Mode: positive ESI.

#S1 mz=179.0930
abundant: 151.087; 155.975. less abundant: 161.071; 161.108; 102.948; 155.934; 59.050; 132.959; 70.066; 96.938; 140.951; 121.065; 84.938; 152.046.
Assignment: Composition C8H11N4O+; not identified further. A better scan would help confirm this. Eluted at 0.5 min.

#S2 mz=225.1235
abundant: 86.097 [C5H12N+ loss of C6H5NO3]; 84.045 [C4H6NO+ loss of C7H11NO2]. less abundant: 197.128 [C10H17N2O2+ loss of CO]; 129.066 [C5H9N2O2+ loss of C6H8O]; 86.061 [C4H8NO+ loss of C7H9NO2]; 84.081 [C5H10N+ loss of C6H7NO3]; 69.071 [C5H9+ loss of C6H8N2O3]; 141.066 [C6H9N2O2+ loss of C5H8O]; 153.066 [C7H9N2O2+ loss of C4H8O]. low abundance: 169.133 [C9H17N2O+ loss of C2O2]; 113.071 [C5H9N2O+ loss of C6H8O2]; 97.065 [C6H9O+ loss of C5H8N2O2]; 96.081 [C6H10N+ loss of C5H7NO3]; 207.113 [C11H15N2O2+ loss of H2O].
Assignment: Composition C11H17N2O3+; not identified further. A better scan would help confirm this. Eluted at 0.8 min.

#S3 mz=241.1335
abundant: 241.134 [C15H17N2O+ (precursor)]; 158.060 [C10H8NO+ loss of C5H9N]. low abundance: 84.081 [C5H10N+ loss of C10H7NO]; 83.074; 130.065 [C9H8N+ loss of C6H9NO]; 213.102 [C13H13N2O+ loss of C2H4]; 136.051; 156.102; 70.066 [C4H8N+ loss of C11H9NO]; 91.055 [C7H7+ loss of C8H10N2O]; 109.089; 123.056; 224.107; 120.056.
Assignment: Ion C15H17N2O+, likely [M+H]+ of C15H16N2O; structure open. Eluted at 1.2 min.

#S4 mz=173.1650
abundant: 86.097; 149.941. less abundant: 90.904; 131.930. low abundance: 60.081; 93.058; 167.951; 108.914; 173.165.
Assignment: Ion C9H21N2O+, likely [M+H]+ of C9H20N2O; structure open. Eluted at 1.2 min.

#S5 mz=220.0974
abundant: 121.065 [C8H9O+ loss of C4H5NO2]. low abundance: 161.054; 107.049 [C7H7O+ loss of C5H7NO2]; 93.070 [C7H9+ loss of C5H5NO3]; 177.054; 205.158; 160.050; 191.068; 203.082; 175.087; 202.086 [C12H12NO2+ loss of H2O]; 203.045; 91.054; 178.062.
Assignment: Tentative composition C12H14NO3+. Another ion of the same compound would help confirm this. Eluted at 1.3 min.

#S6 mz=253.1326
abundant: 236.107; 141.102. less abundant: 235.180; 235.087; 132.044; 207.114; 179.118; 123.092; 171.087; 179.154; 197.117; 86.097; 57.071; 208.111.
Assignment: Mass differences fit NH3 to 236.107, CH3NO to 208.111. By mass alone: 123.092 C7H11N2+, 86.097 C5H12N+. Often a marker: 86.097 (leucine or isoleucine immonium); isomers are possible. Eluted at 2.6 min.

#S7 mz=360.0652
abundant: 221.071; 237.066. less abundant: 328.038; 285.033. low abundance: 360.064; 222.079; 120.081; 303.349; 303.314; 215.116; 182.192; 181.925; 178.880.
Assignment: Mass differences fit C2H5NO2 to 285.033. By mass alone: 120.081 C8H10N+. Eluted at 3.2 min.

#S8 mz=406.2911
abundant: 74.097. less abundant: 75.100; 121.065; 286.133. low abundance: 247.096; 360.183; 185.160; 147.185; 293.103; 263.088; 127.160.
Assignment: By mass alone: 121.065 C8H9O+, 74.097 C4H12N+. Eluted at 3.4 min.

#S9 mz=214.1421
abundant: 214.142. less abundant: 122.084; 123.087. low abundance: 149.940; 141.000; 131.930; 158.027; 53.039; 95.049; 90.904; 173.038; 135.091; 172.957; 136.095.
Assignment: By mass alone: 95.049 C6H7O+. Eluted at 4.0 min.

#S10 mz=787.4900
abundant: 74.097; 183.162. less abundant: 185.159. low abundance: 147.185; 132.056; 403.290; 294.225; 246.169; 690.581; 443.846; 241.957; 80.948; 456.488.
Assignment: By mass alone: 132.056 C7H6N3+, 74.097 C4H12N+. Eluted at 4.8 min.

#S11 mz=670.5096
abundant: 283.263 [C18H35O2+]. less abundant: 89.060 [C4H9O2+]. low abundance: 74.097; 133.086 [C6H13O3+]; 57.071 [C4H9+].
Assignment: Tentatively CCCCCCCCCCCCCCCC(=O)OCCOCCOCCOCCOCCOCCOCCOCCOCCO or a related isomer (C34H68O11, [M+NH4]+). Eluted at 5.6 min.
Chance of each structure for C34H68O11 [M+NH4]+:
- 0.66 CCCCCCCCCCCCCCCC(=O)OCCOCCOCCOCCOCCOCCOCCOCCOCCO
- 0.34 other

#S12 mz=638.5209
abundant: 74.097; 59.050 [C3H7O+]. less abundant: 117.091 [C6H13O2+]. low abundance: 283.263 [C18H35O2+]; 218.167 [C15H22O+•]; 57.034 [C3H5O+]; 57.070 [C4H9+]; 311.294 [C20H39O2+]; 295.263 [C19H35O2+]; 303.335; 175.133 [C9H19O3+]; 115.076 [C6H11O2+]; 81.032; 60.053.
Assignment: Tentative composition C34H72NO9+. A better scan would help confirm this. Eluted at 5.6 min.

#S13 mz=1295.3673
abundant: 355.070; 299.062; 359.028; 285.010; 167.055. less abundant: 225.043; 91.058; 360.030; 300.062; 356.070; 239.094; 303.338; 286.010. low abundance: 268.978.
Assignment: Reads as siloxane background ion. Eluted at 6.5 min.

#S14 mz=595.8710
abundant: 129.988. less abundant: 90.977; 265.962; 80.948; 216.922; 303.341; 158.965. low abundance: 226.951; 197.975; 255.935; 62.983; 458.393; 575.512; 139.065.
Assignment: Reads as inorganic or metal-containing ion. Eluted at 7.2 min.

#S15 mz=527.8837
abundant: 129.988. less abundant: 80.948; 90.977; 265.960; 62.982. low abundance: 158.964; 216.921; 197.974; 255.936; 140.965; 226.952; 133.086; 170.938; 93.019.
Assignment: Reads as inorganic or metal-containing ion. Eluted at 7.5 min.

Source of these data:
Organism or sample type: Bacillus subtilis
Run details: treatment: asulam
Title: ChemProp2-Xenobiotic Metabolism
Tags: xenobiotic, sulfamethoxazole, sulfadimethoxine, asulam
